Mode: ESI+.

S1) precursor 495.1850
  495.184 100 [C24H31O11+ (precursor)]
  463.172 6
  375.123 6 [C23H19O5+]
  311.092 6
  303.349 7
  303.328 13
  295.133 4 [C19H19O3+]
  279.102 5
  269.118 6 [C17H17O3+]
  218.072 10 [C16H10O+•]
  218.059 9
  199.112 5 [C14H15O+]
  151.075 4 [C9H11O2+]
  97.065 5 [C6H9O+]
-> Ion formula probably C24H31O11+. This scan alone may not settle the call. Observed at 8.4 min.

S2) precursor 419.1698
  419.169 100 [C22H27O8+ (precursor)]
  401.159 9 [C22H25O7+ (H2O lost)]
  387.145 10 [C21H23O7+ (CH4O lost)]
  359.146 13
  359.108 10
  345.132 8
  341.137 8
  327.121 10
  303.339 7
  299.127 7 [C18H19O4+]
  285.112 10 [C17H17O4+]
  267.101 7 [C17H15O3+]
  253.086 7 [C16H13O3+]
  227.106 7 [C15H15O2+]
-> Likely formula C22H26O8 ([M+H]+, ion C22H27O8+). Observed at 8.5 min.

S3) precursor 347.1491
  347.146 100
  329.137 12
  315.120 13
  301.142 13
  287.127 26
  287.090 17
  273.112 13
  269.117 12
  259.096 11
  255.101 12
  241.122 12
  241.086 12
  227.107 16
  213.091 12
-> No confident formula. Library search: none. Observed at 8.4 min.

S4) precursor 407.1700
  407.169 100 [C21H27O8+ (precursor)]
  375.107 9
  361.128 9 [C19H21O7+ (C2H6O lost)]
  347.150 10 [C19H23O6+ (C2H4O2 lost)]
  347.108 11
  329.137 11
  303.345 9
  301.143 9 [C18H21O4+]
  287.127 10
  273.112 10 [C16H17O4+]
  269.117 9 [C17H17O3+]
  255.101 10
  241.122 9 [C16H17O2+]
  227.106 9 [C15H15O2+]
-> Likely formula C21H26O8 ([M+H]+, ion C21H27O8+). Observed at 8.4 min.
Ranked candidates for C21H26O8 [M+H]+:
- 0.38 Ailantinol A, COC(=O)C(C)C1CC(=O)OC2CC3C(C)=CC(=O)C(O)C3(C)C3C(=O)OCC213
- 0.62 something else

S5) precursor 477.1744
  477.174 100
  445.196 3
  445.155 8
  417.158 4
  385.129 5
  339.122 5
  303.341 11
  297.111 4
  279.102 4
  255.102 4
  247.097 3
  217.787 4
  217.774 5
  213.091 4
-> Losses from the precursor: C6H12O6 to 297.111. No confident formula. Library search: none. Observed at 8.5 min.

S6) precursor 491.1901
  491.189 100 [C23H32NaO10+ (precursor)]
  473.182 7
  459.172 6
  459.129 7
  441.156 6
  431.173 5
  431.139 6
  399.144 5 [C22H23O7+ (CH9NaO3 lost)]
  381.132 5
  335.128 5 [C21H19O4+]
  303.333 6
  295.133 5
  279.102 5
  257.117 5 [C16H17O3+]
-> Ion formula probably C23H32NaO10+. This scan alone may not settle the call. Observed at 8.4 min.

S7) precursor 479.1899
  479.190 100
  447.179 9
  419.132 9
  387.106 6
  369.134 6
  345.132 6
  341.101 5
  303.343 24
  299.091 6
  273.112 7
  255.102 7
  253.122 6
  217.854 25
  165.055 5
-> Ion formula probably C24H31O10+. This scan alone may not settle the call. Observed at 8.4 min.

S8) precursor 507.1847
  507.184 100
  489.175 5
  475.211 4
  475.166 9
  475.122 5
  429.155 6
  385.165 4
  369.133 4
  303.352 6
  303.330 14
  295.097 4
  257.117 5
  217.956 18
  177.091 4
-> Losses from the precursor: H2O to 489.175. No confident formula. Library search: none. Observed at 8.4 min.

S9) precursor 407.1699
  407.169 100 [C21H27O8+ (precursor)]
  375.145 10 [C20H23O7+ (CH4O lost)]
  375.108 7
  347.149 7 [C19H23O6+ (C2H4O2 lost)]
  329.136 12
  315.123 7 [C18H19O5+ (C3H8O3 lost)]
  301.144 8 [C18H21O4+]
  301.107 8 [C17H17O5+]
  287.128 8 [C17H19O4+]
  283.133 8 [C18H19O3+]
  269.118 9 [C17H17O3+]
  231.102 7 [C14H15O3+]
  218.065 11
  213.091 7 [C14H13O2+]
-> Likely formula C21H26O8 ([M+H]+, ion C21H27O8+). Observed at 8.6 min.
Ranked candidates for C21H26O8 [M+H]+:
- 0.32 Ailantinol A, COC(=O)C(C)C1CC(=O)OC2CC3C(C)=CC(=O)C(O)C3(C)C3C(=O)OCC213
- 0.68 something else

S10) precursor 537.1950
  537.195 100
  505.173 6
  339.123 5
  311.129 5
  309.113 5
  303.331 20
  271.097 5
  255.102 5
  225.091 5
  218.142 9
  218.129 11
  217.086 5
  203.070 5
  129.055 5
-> By mass alone: 129.055 C6H9O3+. No confident formula. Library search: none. Observed at 8.6 min.

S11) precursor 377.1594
  377.159 100 [C20H25O7+ (precursor)]
  345.130 11
  345.094 9
  317.135 16
  317.100 14
  299.127 12 [C18H19O4+ (C2H6O3 lost)]
  299.091 9 [C17H15O5+ (C3H10O2 lost)]
  285.112 13 [C17H17O4+ (C3H8O3 lost)]
  271.132 8
  271.096 9
  257.117 11 [C16H17O3+]
  257.081 8 [C15H13O4+]
  243.102 9 [C15H15O3+]
  239.106 8 [C16H15O2+]
-> Likely formula C20H24O7 ([M+H]+, ion C20H25O7+). Observed at 8.6 min.

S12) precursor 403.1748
  387.141 66
  373.126 74
  345.131 100
  327.121 51
  313.142 44
  313.105 52
  303.342 53
  299.127 67
  285.111 78
  267.101 61 [C17H15O3+]
  253.086 50 [C16H13O3+]
  243.101 48 [C15H15O3+]
  225.091 48 [C15H13O2+]
  218.052 48
-> Likely formula C22H26O7 ([M+H]+, ion C22H27O7+). This scan alone may not settle the call. Observed at 8.6 min.

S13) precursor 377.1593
  377.159 100 [C20H25O7+ (precursor)]
  345.135 10 [C19H21O6+ (CH4O lost)]
  345.094 12
  331.151 11
  317.136 21
  317.100 12
  303.121 11
  299.127 14
  285.112 14 [C17H17O4+ (C3H8O3 lost)]
  271.133 11 [C17H19O3+]
  271.096 14 [C16H15O4+]
  257.117 15 [C16H17O3+]
  243.102 11 [C15H15O3+]
  229.086 10 [C14H13O3+]
-> Composition C20H25O7+; not identified further. Observed at 8.4 min.

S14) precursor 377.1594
  377.159 100 [C20H25O7+ (precursor)]
  345.132 14
  345.096 10
  317.136 19
  317.100 15
  299.128 12 [C18H19O4+ (C2H6O3 lost)]
  285.112 14 [C17H17O4+ (C3H8O3 lost)]
  271.133 10 [C17H19O3+]
  271.096 12 [C16H15O4+]
  257.117 14 [C16H17O3+]
  257.081 10 [C15H13O4+]
  243.102 13 [C15H15O3+]
  229.086 12 [C14H13O3+]
  211.112 9 [C15H15O+]
-> Likely formula C20H24O7 ([M+H]+, ion C20H25O7+). Observed at 8.5 min.

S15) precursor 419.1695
  419.169 100 [C22H27O8+ (precursor)]
  401.159 7 [C22H25O7+ (H2O lost)]
  387.146 7 [C21H23O7+ (CH4O lost)]
  387.115 8
  359.146 10
  359.109 11
  341.138 8
  327.121 9
  313.107 10 [C18H17O5+]
  281.116 8
  271.097 8 [C16H15O4+]
  267.101 9 [C17H15O3+]
  253.123 7 [C17H17O2+]
  239.107 7 [C16H15O2+]
-> Likely formula C22H26O8 ([M+H]+, ion C22H27O8+). Observed at 8.4 min.

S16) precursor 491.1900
  491.190 100 [C25H31O10+ (precursor)]
  473.182 7 [C25H29O9+ (H2O lost)]
  459.358 12
  459.165 6 [C24H27O9+ (CH4O lost)]
  459.130 6
  441.155 5 [C24H25O8+ (CH6O2 lost)]
  413.158 6
  399.144 5 [C22H23O7+ (C3H8O3 lost)]
  385.130 5 [C21H21O7+]
  353.103 7
  303.347 6
  303.326 5
  293.118 5 [C19H17O3+]
  283.097 6 [C17H15O4+]
-> Ion formula probably C25H31O10+. This scan alone may not settle the call. Observed at 8.6 min.

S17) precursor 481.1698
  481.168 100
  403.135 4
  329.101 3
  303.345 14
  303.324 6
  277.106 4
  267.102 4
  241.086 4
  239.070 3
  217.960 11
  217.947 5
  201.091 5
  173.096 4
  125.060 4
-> No confident formula. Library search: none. Observed at 8.6 min.

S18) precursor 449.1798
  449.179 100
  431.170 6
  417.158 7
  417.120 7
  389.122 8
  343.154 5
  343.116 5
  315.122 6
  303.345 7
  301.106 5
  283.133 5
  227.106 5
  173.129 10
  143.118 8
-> Ion formula probably C23H29O9+. Observed at 8.6 min.

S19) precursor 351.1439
  351.142 100 [C18H23O7+ (precursor)]
  323.128 9
  319.117 11 [C17H19O6+ (CH4O lost)]
  291.138 16
  291.122 17 [C16H19O5+ (C2H4O2 lost)]
  291.102 17
  291.086 9
  277.123 10
  273.112 11 [C16H17O4+ (C2H6O3 lost)]
  263.107 14
  259.096 10 [C15H15O4+ (C3H8O3 lost)]
  245.117 13 [C15H17O3+]
  231.102 16 [C14H15O3+]
  213.092 9 [C14H13O2+]
-> Ion formula probably C18H23O7+. Observed at 8.5 min.

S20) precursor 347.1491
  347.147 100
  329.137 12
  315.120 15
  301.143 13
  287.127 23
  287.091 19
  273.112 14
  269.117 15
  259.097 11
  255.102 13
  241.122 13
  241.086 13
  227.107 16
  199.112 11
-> No confident formula. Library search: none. Observed at 8.5 min.

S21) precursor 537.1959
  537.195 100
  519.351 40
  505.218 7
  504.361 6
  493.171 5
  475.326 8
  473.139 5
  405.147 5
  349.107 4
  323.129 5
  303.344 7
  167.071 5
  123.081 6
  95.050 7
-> By mass alone: 167.071 C9H11O3+, 123.081 C8H11O+, 95.050 C6H7O+. No confident formula. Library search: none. Observed at 8.5 min.

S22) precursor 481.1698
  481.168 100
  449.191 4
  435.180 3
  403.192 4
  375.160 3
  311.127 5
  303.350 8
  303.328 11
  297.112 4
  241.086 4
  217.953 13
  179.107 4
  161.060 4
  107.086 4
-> By mass alone: 107.086 C8H11+. No confident formula. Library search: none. Observed at 8.5 min.

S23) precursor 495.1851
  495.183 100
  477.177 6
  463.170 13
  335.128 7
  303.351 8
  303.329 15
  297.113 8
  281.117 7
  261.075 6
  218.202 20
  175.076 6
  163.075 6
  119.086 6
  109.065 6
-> Losses from the precursor: H2O to 477.177. By mass alone: 119.086 C9H11+, 109.065 C7H9O+. No confident formula. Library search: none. Observed at 8.5 min.

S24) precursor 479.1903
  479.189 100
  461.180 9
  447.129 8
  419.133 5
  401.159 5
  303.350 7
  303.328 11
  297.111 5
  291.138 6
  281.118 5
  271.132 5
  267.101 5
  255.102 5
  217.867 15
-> Ion formula probably C24H31O10+. Observed at 8.6 min.

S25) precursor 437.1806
  437.179 100 [C22H29O9+ (precursor)]
  405.276 8
  405.156 6 [C21H25O8+ (CH4O lost)]
  377.159 7 [C20H25O7+ (C2H4O2 lost)]
  377.122 8
  303.338 18
  303.122 7
  299.092 8
  273.113 6 [C16H17O4+]
  271.097 6 [C16H15O4+]
  257.081 6 [C15H13O4+]
  241.122 6 [C16H17O2+]
  229.086 6 [C14H13O3+]
  215.107 6 [C14H15O2+]
-> Ion formula probably C22H29O9+. Observed at 8.6 min.
Ranked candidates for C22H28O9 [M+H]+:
- 0.15 Melcanthin E, C=C1C(=O)OC2C=C(CO)CCC=C(C(=O)OC)C(OC(C)=O)C(OC(=O)C(C)C)C12
- 0.08 CC(=O)OC1C2OC(=O)C3(C)C1CC14C2=COC(OC(=O)C(C)C(C)O)C1CC(O)C34
- 0.06 C=C1C(=O)OC2CC(C=O)CCC=C(C(=O)OC)C(OC(C)=O)C(OC(=O)C(C)C)C12
- 0.06 C=C1C(=O)OC2CC(=O)CCCC=C(C(=O)OC)C(OC(C)=O)C(OC(=O)C(C)C)C12
- 0.65 something else

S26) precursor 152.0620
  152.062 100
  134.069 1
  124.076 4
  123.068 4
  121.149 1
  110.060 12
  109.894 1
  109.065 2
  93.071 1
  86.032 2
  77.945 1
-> No confident formula. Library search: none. Observed at 8.6 min.

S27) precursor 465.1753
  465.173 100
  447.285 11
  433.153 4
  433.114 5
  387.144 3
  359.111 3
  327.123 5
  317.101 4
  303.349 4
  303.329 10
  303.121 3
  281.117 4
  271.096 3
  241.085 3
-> No confident formula. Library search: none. Observed at 8.4 min.

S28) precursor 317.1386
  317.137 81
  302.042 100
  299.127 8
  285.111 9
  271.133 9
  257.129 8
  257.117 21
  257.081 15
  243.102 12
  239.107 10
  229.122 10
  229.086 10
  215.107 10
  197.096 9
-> Composition C18H21O5+; not identified further. Observed at 8.6 min.

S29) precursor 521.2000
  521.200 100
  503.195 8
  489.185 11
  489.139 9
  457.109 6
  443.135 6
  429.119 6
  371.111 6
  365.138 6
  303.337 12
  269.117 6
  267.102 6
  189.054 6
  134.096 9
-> Ion formula probably C26H33O11+. This scan alone may not settle the call. Observed at 8.4 min.

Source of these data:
Listed for the study as a whole: Synechococcus, environmental samples
Acquired on: Orbitrap QExactive HF
Preparation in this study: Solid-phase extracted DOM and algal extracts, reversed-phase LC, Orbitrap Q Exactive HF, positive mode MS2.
Material: mixture of algal extract and marine DOM
Data set: DOM Interlab-LCMS 2021 - lab15
